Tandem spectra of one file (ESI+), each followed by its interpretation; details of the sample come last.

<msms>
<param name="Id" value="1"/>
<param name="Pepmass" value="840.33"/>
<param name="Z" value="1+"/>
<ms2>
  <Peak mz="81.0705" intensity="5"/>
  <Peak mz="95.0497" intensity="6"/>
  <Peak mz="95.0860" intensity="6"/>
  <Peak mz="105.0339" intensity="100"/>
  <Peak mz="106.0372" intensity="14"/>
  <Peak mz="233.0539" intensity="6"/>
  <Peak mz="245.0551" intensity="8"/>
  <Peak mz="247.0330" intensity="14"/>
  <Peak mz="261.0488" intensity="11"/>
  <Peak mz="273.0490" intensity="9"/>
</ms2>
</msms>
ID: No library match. No confident formula. Fragments with one fitting formula: 95.0860 C7H11+, 95.0497 C6H7O+. Observed at 7.7 min.

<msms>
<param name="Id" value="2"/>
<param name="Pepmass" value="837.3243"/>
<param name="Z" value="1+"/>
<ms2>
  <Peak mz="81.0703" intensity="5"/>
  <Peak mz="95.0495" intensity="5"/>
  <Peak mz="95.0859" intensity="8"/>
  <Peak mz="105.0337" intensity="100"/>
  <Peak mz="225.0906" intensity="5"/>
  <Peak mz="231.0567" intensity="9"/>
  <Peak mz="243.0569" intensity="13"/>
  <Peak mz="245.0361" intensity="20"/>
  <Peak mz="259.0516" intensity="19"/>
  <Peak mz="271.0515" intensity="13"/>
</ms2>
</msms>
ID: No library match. No confident formula. Fragments with one fitting formula: 95.0859 C7H11+, 95.0495 C6H7O+. Observed at 7.7 min.

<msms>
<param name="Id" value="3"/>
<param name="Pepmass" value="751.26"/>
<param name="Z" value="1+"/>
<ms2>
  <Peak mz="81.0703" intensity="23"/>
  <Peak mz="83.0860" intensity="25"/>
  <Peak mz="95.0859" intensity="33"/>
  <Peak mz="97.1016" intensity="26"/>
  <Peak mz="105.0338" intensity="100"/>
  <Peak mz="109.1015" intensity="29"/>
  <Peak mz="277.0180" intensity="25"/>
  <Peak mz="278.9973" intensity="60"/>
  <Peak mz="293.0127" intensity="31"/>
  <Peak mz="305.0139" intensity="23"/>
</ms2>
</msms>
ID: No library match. No confident formula. Fragments with one fitting formula: 109.1015 C8H13+, 97.1016 C7H13+, 95.0859 C7H11+, 83.0860 C6H11+, 81.0703 C6H9+. Observed at 7.8 min.

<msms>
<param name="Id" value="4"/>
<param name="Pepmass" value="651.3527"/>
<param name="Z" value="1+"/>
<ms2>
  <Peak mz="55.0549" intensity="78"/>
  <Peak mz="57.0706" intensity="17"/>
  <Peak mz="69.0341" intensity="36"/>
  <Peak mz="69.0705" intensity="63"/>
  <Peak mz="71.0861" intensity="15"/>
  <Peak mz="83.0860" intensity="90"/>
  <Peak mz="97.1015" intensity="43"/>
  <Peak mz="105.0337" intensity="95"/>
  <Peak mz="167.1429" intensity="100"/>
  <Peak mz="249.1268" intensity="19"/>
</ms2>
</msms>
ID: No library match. No confident formula. Fragments with one fitting formula: 97.1015 C7H13+, 83.0860 C6H11+, 71.0861 C5H11+, 69.0705 C5H9+, 69.0341 C4H5O+, 57.0706 C4H9+, 55.0549 C4H7+. Observed at 7.8 min.

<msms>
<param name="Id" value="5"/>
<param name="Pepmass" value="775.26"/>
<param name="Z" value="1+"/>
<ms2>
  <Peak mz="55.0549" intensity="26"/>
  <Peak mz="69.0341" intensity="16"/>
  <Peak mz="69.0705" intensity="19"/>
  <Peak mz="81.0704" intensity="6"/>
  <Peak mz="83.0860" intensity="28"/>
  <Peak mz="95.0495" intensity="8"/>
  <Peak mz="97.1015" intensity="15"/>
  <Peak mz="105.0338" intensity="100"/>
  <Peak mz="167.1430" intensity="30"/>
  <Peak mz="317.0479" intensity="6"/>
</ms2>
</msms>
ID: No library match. No confident formula. Fragments with one fitting formula: 97.1015 C7H13+, 95.0495 C6H7O+, 83.0860 C6H11+, 81.0704 C6H9+, 69.0705 C5H9+, 69.0341 C4H5O+, 55.0549 C4H7+. Observed at 7.7 min.

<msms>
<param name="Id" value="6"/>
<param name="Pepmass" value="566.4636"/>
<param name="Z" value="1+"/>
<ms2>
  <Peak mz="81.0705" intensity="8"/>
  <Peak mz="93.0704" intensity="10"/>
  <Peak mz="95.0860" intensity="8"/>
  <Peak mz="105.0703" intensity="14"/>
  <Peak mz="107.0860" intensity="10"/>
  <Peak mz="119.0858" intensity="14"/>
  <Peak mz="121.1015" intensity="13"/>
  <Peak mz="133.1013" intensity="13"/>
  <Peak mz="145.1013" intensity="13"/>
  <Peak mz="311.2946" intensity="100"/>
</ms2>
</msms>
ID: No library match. No confident formula. Fragments with one fitting formula: 145.1013 C11H13+, 133.1013 C10H13+, 119.0858 C9H11+, 107.0860 C8H11+, 105.0703 C8H9+, 95.0860 C7H11+, 93.0704 C7H9+, 81.0705 C6H9+. Observed at 8.4 min.

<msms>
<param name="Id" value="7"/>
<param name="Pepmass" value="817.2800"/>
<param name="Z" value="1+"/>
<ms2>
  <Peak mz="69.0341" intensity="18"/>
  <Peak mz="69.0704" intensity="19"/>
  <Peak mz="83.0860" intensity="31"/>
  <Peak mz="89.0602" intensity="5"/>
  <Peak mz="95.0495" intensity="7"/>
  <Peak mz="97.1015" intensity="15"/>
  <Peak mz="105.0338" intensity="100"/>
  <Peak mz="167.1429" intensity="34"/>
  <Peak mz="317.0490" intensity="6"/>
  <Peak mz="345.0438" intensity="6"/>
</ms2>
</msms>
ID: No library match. No confident formula. Fragments with one fitting formula: 97.1015 C7H13+, 95.0495 C6H7O+, 89.0602 C4H9O2+, 83.0860 C6H11+, 69.0704 C5H9+, 69.0341 C4H5O+. Observed at 8.0 min.

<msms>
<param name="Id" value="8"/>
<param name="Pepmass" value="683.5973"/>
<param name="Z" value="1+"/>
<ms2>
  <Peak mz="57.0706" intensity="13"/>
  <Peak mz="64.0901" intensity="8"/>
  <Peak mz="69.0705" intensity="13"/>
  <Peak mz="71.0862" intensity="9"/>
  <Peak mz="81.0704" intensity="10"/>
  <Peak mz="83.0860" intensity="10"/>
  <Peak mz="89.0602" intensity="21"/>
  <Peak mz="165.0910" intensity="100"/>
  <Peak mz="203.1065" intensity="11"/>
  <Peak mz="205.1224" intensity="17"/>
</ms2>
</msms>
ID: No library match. No confident formula. Fragments with one fitting formula: 89.0602 C4H9O2+, 83.0860 C6H11+, 81.0704 C6H9+, 71.0862 C5H11+, 69.0705 C5H9+, 57.0706 C4H9+. Often a marker: 89.0602 (polyethylene glycol unit); isomers are possible. Observed at 9.1 min.

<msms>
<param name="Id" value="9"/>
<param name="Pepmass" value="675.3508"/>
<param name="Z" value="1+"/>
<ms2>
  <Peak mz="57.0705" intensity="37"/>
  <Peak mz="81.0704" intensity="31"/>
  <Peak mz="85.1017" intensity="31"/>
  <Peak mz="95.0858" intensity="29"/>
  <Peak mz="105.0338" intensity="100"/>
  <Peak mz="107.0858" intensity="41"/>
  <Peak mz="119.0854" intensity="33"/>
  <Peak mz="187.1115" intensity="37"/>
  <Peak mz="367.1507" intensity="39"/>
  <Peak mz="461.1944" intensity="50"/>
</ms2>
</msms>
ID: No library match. No confident formula. Fragments with one fitting formula: 119.0854 C9H11+, 107.0858 C8H11+, 95.0858 C7H11+, 85.1017 C6H13+, 81.0704 C6H9+, 57.0705 C4H9+. Observed at 7.9 min.

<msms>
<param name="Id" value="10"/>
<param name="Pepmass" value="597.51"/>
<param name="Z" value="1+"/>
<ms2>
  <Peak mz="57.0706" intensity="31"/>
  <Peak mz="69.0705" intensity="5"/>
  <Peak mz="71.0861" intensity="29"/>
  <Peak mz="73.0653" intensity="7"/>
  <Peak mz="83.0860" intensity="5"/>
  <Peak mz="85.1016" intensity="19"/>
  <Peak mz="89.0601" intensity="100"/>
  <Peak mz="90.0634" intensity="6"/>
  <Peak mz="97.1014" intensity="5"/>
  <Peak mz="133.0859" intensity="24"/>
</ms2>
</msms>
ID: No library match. No confident formula. Fragments with one fitting formula: 133.0859 C6H13O3+, 97.1014 C7H13+, 89.0601 C4H9O2+, 85.1016 C6H13+, 73.0653 C4H9O+, 71.0861 C5H11+, 57.0706 C4H9+. Often a marker: 133.0859 (polyethylene glycol unit), 89.0601 (polyethylene glycol unit); isomers are possible. Observed at 8.7 min.

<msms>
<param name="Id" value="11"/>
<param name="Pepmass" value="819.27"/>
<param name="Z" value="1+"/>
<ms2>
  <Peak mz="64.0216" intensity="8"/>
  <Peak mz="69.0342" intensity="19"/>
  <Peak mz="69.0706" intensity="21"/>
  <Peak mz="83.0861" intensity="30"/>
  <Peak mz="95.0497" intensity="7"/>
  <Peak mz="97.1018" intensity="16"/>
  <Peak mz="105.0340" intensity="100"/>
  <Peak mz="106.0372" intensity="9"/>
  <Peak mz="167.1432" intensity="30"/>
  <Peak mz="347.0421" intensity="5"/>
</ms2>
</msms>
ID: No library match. No confident formula. Fragments with one fitting formula: 167.1432 C11H19O+, 97.1018 C7H13+, 95.0497 C6H7O+, 83.0861 C6H11+, 69.0706 C5H9+, 69.0342 C4H5O+. Observed at 8.0 min.

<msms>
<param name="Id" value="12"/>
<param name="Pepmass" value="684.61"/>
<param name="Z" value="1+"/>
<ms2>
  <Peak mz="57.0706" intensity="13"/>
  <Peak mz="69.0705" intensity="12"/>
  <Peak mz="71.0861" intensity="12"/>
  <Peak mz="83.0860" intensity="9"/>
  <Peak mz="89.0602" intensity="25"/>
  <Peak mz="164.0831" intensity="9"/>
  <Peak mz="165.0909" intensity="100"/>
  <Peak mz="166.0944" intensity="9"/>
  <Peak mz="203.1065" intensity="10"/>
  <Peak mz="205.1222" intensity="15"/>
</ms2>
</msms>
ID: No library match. No confident formula. Fragments with one fitting formula: 89.0602 C4H9O2+, 83.0860 C6H11+, 71.0861 C5H11+, 69.0705 C5H9+, 57.0706 C4H9+. Often a marker: 89.0602 (polyethylene glycol unit); isomers are possible. Observed at 9.0 min.

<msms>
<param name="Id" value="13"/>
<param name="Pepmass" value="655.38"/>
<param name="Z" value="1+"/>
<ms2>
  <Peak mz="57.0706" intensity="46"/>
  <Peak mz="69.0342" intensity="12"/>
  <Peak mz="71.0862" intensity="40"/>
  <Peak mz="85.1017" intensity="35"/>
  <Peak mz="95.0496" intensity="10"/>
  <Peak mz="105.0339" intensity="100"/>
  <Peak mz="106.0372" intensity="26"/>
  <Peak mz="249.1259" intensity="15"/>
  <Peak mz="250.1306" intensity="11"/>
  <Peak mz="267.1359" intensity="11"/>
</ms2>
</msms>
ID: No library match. No confident formula. Fragments with one fitting formula: 95.0496 C6H7O+, 85.1017 C6H13+, 71.0862 C5H11+, 69.0342 C4H5O+, 57.0706 C4H9+. Observed at 7.9 min.

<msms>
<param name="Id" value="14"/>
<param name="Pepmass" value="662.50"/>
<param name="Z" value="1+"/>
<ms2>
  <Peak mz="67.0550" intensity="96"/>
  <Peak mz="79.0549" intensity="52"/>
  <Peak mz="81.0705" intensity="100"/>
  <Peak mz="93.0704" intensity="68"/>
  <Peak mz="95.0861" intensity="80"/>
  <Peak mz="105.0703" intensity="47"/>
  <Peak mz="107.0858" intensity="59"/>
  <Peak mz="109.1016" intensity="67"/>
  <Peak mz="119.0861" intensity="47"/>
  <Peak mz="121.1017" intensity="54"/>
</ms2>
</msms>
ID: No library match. No confident formula. Fragments with one fitting formula: 119.0861 C9H11+, 109.1016 C8H13+, 107.0858 C8H11+, 105.0703 C8H9+, 95.0861 C7H11+, 93.0704 C7H9+, 81.0705 C6H9+, 79.0549 C6H7+, 67.0550 C5H7+. Observed at 8.2 min.

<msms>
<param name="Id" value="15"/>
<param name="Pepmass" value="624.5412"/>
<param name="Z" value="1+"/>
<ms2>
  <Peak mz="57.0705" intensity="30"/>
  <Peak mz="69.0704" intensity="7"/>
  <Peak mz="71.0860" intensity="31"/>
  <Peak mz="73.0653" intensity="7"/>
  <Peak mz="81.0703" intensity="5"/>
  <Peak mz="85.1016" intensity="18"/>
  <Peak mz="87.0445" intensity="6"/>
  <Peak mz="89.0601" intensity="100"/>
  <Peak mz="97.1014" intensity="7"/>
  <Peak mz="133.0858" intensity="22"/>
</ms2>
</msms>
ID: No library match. No confident formula. Fragments with one fitting formula: 97.1014 C7H13+, 89.0601 C4H9O2+, 87.0445 C4H7O2+, 85.1016 C6H13+, 73.0653 C4H9O+, 71.0860 C5H11+, 69.0704 C5H9+, 57.0705 C4H9+. Often a marker: 89.0601 (polyethylene glycol unit); isomers are possible. Observed at 8.7 min.

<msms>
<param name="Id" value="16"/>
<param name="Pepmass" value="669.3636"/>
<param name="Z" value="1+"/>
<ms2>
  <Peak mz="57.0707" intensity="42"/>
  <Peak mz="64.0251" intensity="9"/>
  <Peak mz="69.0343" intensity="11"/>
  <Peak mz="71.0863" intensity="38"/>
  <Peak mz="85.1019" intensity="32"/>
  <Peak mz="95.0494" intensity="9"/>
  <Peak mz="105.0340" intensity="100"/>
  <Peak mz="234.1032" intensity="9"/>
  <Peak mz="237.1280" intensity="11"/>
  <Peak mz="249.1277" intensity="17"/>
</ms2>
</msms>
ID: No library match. No confident formula. Fragments with one fitting formula: 95.0494 C6H7O+, 85.1019 C6H13+, 71.0863 C5H11+, 69.0343 C4H5O+. Observed at 7.7 min.

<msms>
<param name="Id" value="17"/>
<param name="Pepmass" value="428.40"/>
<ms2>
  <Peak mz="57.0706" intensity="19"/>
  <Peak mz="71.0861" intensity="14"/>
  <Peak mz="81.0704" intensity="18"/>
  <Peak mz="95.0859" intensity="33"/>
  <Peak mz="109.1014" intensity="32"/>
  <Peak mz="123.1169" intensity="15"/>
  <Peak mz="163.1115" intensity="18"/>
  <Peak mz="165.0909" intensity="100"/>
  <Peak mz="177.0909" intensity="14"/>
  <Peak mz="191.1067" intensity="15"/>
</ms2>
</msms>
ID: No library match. No confident formula. Fragments with one fitting formula: 123.1169 C9H15+, 109.1014 C8H13+, 95.0859 C7H11+, 81.0704 C6H9+, 71.0861 C5H11+, 57.0706 C4H9+. Observed at 9.2 min.

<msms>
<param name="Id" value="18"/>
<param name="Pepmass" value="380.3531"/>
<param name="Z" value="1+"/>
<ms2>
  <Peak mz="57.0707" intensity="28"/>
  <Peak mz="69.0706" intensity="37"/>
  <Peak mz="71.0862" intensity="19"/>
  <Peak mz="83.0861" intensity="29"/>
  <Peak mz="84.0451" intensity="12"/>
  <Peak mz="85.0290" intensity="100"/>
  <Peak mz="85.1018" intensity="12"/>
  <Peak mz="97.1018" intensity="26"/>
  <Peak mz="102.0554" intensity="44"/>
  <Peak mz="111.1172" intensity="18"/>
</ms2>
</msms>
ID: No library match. No confident formula. Fragments with one fitting formula: 111.1172 C8H15+, 102.0554 C4H8NO2+, 97.1018 C7H13+, 85.1018 C6H13+, 85.0290 C4H5O2+, 84.0451 C4H6NO+, 83.0861 C6H11+, 71.0862 C5H11+, 69.0706 C5H9+, 57.0707 C4H9+. Observed at 8.4 min.

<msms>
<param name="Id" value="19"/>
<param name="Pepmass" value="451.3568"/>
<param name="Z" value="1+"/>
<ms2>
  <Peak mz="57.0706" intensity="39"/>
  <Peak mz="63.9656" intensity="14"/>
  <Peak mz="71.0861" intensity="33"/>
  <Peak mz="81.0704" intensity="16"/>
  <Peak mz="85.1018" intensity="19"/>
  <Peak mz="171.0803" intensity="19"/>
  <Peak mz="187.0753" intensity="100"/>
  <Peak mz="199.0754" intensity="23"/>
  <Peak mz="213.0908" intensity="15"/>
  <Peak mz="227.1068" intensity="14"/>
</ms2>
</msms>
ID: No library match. No confident formula. Fragments with one fitting formula: 85.1018 C6H13+, 81.0704 C6H9+, 71.0861 C5H11+, 57.0706 C4H9+. Observed at 9.0 min.

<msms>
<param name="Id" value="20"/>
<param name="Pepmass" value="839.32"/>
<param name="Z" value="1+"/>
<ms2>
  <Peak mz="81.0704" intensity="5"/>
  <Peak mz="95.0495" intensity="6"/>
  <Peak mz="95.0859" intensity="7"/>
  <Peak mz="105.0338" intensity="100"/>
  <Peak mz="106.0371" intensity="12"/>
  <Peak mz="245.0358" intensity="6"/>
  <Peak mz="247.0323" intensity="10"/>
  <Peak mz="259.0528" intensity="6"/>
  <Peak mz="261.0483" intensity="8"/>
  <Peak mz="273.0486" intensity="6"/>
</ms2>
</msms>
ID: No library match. No confident formula. Fragments with one fitting formula: 95.0859 C7H11+, 95.0495 C6H7O+, 81.0704 C6H9+. Observed at 7.7 min.

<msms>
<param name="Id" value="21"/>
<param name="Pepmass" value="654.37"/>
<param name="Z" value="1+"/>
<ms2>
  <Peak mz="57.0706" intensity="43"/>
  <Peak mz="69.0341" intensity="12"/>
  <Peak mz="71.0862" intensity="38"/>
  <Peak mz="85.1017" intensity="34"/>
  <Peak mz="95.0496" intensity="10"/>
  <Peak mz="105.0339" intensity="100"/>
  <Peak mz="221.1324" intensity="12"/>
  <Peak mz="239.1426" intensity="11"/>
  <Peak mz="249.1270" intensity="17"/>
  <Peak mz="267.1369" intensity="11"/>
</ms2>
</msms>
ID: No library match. No confident formula. Fragments with one fitting formula: 95.0496 C6H7O+, 85.1017 C6H13+, 71.0862 C5H11+, 69.0341 C4H5O+, 57.0706 C4H9+. Observed at 7.9 min.

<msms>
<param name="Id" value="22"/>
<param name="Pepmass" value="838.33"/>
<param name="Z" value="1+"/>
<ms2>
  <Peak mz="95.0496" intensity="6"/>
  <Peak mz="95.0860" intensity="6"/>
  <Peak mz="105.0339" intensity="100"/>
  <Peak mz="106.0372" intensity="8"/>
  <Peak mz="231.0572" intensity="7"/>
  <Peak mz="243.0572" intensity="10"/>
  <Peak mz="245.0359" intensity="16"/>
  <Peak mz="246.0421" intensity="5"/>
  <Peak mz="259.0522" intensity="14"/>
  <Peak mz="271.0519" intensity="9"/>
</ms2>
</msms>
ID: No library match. No confident formula. Fragments with one fitting formula: 95.0860 C7H11+, 95.0496 C6H7O+. Observed at 7.7 min.

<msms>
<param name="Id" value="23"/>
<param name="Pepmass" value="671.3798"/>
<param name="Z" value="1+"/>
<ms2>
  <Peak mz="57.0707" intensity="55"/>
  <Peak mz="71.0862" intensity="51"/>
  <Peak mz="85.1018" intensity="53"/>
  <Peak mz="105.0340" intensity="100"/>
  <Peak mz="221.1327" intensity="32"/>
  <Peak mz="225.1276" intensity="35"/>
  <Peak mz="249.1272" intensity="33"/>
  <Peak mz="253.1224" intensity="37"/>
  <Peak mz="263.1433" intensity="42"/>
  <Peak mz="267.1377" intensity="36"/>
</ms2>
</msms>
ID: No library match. No confident formula. Fragments with one fitting formula: 85.1018 C6H13+, 71.0862 C5H11+. Observed at 8.0 min.

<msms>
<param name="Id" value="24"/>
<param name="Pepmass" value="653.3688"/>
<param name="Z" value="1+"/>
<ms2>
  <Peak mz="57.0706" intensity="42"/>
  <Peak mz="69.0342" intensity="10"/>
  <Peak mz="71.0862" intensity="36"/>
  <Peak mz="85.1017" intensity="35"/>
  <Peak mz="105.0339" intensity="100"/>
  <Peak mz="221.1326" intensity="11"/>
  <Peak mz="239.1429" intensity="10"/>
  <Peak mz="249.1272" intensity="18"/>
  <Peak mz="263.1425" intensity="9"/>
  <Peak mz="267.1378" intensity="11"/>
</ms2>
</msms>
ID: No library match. No confident formula. Fragments with one fitting formula: 85.1017 C6H13+, 71.0862 C5H11+, 69.0342 C4H5O+, 57.0706 C4H9+. Observed at 7.9 min.

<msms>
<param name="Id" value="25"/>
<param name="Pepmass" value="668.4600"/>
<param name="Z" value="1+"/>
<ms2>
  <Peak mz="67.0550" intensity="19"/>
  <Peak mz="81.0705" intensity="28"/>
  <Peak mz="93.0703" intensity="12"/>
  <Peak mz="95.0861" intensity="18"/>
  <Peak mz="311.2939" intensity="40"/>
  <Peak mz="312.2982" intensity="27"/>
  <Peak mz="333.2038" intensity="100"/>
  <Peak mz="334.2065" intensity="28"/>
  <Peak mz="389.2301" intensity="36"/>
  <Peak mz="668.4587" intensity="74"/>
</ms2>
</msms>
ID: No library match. No confident formula. Fragments with one fitting formula: 95.0861 C7H11+, 93.0703 C7H9+, 81.0705 C6H9+, 67.0550 C5H7+. Observed at 8.2 min.

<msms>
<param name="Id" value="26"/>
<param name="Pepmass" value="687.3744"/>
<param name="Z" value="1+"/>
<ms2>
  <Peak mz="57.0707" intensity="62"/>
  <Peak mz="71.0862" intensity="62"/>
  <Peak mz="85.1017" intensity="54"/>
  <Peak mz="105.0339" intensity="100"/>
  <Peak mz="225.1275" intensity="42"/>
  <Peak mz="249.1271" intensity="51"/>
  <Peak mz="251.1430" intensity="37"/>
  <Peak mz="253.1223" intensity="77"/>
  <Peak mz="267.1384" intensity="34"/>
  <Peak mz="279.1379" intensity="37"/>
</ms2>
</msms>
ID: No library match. No confident formula. Fragments with one fitting formula: 85.1017 C6H13+, 71.0862 C5H11+, 57.0707 C4H9+. Observed at 7.7 min.

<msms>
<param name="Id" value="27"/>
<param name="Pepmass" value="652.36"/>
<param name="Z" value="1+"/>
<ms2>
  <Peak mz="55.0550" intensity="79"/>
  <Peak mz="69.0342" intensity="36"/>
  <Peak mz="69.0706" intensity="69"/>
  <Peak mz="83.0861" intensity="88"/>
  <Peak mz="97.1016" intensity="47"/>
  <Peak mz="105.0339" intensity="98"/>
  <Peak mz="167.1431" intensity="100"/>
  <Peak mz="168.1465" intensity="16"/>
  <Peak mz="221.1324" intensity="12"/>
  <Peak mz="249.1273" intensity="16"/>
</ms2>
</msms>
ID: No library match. No confident formula. Fragments with one fitting formula: 167.1431 C11H19O+, 97.1016 C7H13+, 83.0861 C6H11+, 69.0706 C5H9+, 69.0342 C4H5O+, 55.0550 C4H7+. Observed at 7.8 min.

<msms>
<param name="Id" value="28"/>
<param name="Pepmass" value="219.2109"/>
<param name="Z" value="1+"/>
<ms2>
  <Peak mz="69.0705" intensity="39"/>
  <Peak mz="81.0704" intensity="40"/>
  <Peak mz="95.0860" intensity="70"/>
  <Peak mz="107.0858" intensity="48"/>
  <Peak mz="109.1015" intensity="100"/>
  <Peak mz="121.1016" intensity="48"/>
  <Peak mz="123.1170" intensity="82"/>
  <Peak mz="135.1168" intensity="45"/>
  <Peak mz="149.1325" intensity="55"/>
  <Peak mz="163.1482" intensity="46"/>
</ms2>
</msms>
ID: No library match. No confident formula. Fragments with one fitting formula: 163.1482 C12H19+, 149.1325 C11H17+, 135.1168 C10H15+, 123.1170 C9H15+, 109.1015 C8H13+, 107.0858 C8H11+, 95.0860 C7H11+, 81.0704 C6H9+, 69.0705 C5H9+. Observed at 9.2 min.

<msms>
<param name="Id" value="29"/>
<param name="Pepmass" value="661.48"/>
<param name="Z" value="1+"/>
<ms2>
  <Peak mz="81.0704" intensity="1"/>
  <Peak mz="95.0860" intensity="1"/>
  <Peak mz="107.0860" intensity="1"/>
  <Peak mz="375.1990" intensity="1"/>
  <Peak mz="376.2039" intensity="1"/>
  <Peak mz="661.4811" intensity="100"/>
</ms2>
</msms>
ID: Best ion formula, uncertain: C34H68NaO10+. What was isolated is the M+2 isotope of that ion. Observed at 8.3 min.

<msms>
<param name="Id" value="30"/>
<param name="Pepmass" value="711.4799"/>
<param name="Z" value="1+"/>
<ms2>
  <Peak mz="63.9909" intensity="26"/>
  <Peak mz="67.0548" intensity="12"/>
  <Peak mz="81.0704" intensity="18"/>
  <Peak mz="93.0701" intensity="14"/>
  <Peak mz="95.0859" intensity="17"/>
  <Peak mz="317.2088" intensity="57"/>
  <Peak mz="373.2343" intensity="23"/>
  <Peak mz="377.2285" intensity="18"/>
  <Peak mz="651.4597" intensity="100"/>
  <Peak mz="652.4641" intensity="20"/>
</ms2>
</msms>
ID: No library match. No confident formula. Fragments with one fitting formula: 95.0859 C7H11+, 93.0701 C7H9+, 81.0704 C6H9+, 67.0548 C5H7+. Observed at 8.4 min.

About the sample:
Source: Euphorbiaceae
MS platform: Q-Exactive Plus
Preparation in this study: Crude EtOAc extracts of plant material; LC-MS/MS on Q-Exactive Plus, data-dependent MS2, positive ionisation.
Setting: New Caledonia
Method: Q-Exactive Plus, ddMS2, positive mode
Extract: ethyl acetate
Material: plant crude extract
Title: New Caledonian Euphorbiaceae part2
